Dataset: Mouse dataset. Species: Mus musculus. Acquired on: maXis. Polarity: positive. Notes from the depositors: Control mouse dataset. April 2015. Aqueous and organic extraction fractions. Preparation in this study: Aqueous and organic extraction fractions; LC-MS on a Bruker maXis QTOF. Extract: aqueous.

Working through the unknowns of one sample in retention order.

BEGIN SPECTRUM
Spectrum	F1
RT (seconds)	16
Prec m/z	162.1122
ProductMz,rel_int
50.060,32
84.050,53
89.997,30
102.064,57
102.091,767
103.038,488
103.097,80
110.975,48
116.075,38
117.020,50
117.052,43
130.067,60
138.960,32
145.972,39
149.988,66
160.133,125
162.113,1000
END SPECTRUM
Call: Composition C7H16NO3+; not identified further. Class: Organonitrogen compounds. This scan alone may not settle the call. Estimated probability 0.95.
Peak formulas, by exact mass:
  162.113: precursor
  103.038: C4H7O3+ (loss of C3H9N)
  102.091: C5H12NO+ (loss of C2H4O2)

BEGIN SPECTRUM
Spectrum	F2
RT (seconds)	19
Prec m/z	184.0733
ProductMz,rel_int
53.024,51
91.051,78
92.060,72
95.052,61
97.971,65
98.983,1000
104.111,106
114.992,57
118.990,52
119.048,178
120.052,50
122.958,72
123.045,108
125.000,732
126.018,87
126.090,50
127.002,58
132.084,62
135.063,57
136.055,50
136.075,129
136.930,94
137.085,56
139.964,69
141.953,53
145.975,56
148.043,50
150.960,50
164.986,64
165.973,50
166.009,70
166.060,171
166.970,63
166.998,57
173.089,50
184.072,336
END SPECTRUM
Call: Composition C5H15NO4P+; not identified further. This scan alone may not settle the call. Estimated probability 0.97.
Peak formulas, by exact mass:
  184.072: precursor
  125.000: C2H6O4P+ (loss of C3H9N)
  98.983: H4O4P+ (loss of C5H11N)

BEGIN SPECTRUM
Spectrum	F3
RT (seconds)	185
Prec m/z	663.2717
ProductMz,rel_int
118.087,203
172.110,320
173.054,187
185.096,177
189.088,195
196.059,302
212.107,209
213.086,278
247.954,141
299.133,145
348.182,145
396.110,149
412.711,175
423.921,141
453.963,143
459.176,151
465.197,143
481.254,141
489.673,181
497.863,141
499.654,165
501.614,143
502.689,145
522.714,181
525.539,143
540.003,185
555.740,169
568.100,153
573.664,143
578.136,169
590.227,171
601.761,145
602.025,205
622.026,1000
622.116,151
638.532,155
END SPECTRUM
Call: By mass alone: 173.054 C6H9N2O4+, 118.087 C5H12NO2+. Formula: undetermined. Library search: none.
